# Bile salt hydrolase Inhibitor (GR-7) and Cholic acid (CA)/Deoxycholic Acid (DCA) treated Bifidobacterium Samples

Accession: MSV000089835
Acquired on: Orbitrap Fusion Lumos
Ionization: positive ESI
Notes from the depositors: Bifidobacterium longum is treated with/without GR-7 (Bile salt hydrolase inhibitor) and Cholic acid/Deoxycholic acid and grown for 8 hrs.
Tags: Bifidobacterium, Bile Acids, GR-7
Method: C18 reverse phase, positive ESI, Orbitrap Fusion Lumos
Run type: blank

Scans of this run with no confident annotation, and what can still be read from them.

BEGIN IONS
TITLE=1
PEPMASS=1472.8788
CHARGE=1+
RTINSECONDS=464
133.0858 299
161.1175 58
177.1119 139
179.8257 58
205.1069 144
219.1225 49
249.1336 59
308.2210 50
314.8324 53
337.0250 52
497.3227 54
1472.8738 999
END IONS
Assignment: Small ions: 161.1175 C8H17O3+, 133.0858 C6H13O3+. Often a marker: 133.0858 (polyethylene glycol unit); isomers are possible.

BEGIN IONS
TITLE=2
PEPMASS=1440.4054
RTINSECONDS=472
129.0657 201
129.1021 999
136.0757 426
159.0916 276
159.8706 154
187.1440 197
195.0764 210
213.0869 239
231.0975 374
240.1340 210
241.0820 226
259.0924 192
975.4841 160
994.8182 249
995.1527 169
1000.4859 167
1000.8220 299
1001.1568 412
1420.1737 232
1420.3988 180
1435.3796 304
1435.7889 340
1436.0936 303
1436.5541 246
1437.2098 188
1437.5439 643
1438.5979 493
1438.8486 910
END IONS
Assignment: Losses from the precursor: HF to 1420.3988. Small ions: 159.0916 C10H11N2+, 136.0757 C8H10NO+, 129.1021 C6H13N2O+, 129.0657 C5H9N2O2+. Often a marker: 159.0916 (tryptophan immonium), 136.0757 (tyrosine immonium); isomers are possible.

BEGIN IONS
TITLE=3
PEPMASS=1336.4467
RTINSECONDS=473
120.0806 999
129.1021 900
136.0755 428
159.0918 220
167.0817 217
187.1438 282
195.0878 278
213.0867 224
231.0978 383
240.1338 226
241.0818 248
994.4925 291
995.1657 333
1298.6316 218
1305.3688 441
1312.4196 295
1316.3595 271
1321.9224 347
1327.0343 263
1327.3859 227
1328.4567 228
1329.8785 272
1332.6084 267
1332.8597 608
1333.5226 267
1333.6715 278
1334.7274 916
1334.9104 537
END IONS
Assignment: Small ions: 167.0817 C8H11N2O2+, 159.0918 C10H11N2+, 136.0755 C8H10NO+, 129.1021 C6H13N2O+, 120.0806 C8H10N+. Often a marker: 159.0918 (tryptophan immonium), 136.0755 (tyrosine immonium), 120.0806 (phenylalanine immonium); isomers are possible.

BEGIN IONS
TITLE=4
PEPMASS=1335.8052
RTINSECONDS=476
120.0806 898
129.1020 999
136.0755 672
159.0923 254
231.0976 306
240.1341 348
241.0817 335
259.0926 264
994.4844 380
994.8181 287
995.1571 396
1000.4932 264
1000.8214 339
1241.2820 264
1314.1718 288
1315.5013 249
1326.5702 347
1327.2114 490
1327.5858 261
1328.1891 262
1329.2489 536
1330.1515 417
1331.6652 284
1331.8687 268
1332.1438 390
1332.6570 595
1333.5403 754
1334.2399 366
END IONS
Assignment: Small ions: 136.0755 C8H10NO+, 129.1020 C6H13N2O+, 120.0806 C8H10N+. Often a marker: 136.0755 (tyrosine immonium), 120.0806 (phenylalanine immonium); isomers are possible.

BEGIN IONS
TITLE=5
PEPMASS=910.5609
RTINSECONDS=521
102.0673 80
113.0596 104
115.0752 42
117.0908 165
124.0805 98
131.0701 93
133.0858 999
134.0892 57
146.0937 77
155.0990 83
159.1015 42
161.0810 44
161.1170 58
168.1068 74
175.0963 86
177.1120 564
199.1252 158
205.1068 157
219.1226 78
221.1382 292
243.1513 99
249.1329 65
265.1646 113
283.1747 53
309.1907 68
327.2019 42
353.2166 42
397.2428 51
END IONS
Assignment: Small ions: 161.1170 C8H17O3+, 133.0858 C6H13O3+, 131.0701 C6H11O3+, 117.0908 C6H13O2+, 113.0596 C6H9O2+. Often a marker: 133.0858 (polyethylene glycol unit); isomers are possible.

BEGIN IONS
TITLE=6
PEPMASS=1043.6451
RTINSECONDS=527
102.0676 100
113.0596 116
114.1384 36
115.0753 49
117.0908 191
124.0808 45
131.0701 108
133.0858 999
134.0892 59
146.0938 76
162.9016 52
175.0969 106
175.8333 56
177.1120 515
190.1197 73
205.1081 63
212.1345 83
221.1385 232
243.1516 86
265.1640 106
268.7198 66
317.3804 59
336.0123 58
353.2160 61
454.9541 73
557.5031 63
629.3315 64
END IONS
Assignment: Small ions: 133.0858 C6H13O3+, 131.0701 C6H11O3+, 117.0908 C6H13O2+, 113.0596 C6H9O2+. Often a marker: 133.0858 (polyethylene glycol unit); isomers are possible.

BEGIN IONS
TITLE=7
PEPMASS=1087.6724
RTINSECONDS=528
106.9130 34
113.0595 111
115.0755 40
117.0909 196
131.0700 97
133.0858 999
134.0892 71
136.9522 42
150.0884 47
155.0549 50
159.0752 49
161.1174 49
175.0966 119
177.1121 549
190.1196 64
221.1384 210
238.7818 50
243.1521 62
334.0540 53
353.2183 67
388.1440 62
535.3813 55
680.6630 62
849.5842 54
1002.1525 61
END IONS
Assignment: Small ions: 133.0858 C6H13O3+, 131.0700 C6H11O3+, 117.0909 C6H13O2+, 113.0595 C6H9O2+. Often a marker: 133.0858 (polyethylene glycol unit); isomers are possible.

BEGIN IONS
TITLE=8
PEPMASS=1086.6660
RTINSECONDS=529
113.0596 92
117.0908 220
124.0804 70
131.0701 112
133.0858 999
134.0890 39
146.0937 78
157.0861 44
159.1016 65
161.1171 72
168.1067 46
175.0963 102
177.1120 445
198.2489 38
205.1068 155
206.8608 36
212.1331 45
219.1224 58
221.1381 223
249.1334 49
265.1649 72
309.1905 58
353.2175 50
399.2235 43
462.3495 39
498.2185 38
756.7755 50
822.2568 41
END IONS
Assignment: Small ions: 161.1171 C8H17O3+, 159.1016 C8H15O3+, 133.0858 C6H13O3+, 131.0701 C6H11O3+, 117.0908 C6H13O2+, 113.0596 C6H9O2+. Often a marker: 133.0858 (polyethylene glycol unit); isomers are possible.
